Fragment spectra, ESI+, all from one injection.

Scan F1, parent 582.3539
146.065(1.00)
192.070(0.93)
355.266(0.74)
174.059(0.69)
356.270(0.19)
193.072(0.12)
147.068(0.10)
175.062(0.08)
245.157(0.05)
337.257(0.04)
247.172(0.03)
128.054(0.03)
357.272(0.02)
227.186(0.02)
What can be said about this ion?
Best ion formula, uncertain: C30H50N3O6S+. The selected precursor is its M+2 isotope peak. Estimated probability 0.55. RT = 6.4 min

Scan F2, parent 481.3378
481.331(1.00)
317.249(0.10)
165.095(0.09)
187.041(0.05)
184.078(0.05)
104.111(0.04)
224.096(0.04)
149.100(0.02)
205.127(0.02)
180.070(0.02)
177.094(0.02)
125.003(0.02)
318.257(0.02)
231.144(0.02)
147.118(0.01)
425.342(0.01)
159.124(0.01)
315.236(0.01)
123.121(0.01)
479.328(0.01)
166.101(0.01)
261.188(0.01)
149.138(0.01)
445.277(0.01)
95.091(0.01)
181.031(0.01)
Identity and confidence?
By mass alone: 159.124 C6H15N4O+, 147.118 C11H15+. No formula scored well. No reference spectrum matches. RT = 7.1 min

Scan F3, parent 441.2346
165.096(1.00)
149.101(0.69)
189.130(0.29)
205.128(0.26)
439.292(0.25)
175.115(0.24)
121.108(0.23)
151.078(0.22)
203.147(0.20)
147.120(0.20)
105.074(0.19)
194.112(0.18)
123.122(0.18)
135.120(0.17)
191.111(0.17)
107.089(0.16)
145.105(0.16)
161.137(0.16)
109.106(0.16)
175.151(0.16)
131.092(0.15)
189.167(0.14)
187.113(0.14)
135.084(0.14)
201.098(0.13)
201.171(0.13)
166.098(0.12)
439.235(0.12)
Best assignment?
Formula candidates: C24H33N4O2S+ 0.11. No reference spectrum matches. RT = 7.1 min

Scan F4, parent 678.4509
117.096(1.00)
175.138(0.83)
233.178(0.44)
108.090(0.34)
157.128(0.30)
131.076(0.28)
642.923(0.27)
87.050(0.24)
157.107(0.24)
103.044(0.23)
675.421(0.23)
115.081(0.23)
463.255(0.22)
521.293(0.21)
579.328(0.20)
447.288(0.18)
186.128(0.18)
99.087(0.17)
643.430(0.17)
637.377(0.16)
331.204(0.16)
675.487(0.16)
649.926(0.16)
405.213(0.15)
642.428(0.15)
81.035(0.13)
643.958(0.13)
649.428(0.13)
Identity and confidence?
Losses from the precursor: 2 H2O to 642.428. By mass alone: 81.035 C5H5O+. No formula scored well. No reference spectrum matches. RT = 8.0 min

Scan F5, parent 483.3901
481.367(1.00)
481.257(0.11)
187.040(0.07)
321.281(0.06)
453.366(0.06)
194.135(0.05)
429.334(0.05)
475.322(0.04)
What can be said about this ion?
Formula candidates: C32H51O3+ 0.10. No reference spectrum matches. RT = 8.3 min

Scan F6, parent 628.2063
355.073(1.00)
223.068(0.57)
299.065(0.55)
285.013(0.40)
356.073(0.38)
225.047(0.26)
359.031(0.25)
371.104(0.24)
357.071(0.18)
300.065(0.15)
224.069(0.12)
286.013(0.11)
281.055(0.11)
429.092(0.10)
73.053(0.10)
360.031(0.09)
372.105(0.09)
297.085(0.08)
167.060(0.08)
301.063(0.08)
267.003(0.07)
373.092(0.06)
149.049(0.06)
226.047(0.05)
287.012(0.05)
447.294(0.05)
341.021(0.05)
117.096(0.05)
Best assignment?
Likely siloxane background ion. This scan alone may not settle the call. Estimated probability 0.93. RT = 9.1 min

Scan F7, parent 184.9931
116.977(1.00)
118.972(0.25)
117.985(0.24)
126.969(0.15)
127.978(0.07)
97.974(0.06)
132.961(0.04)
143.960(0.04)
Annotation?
Likely inorganic or metal-containing ion. Estimated probability 0.80. RT = 12.3 min

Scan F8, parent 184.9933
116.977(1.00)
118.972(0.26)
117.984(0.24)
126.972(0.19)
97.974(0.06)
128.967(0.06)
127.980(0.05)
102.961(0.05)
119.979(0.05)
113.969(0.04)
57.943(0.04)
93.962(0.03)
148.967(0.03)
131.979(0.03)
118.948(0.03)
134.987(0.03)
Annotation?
Likely inorganic or metal-containing ion. Estimated probability 0.80. RT = 12.4 min

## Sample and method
Species: Mus musculus
MS platform: impact
Sample metadata: health: healthy; material: feces; infection phase: post; extract: 50% methanol; latitude and longitude as deposited: 32.84 N, 117.26 W; time: day 49 post-infection; treatment: uninfected control; method: LC-MS C18 positive ESI, maXis Impact
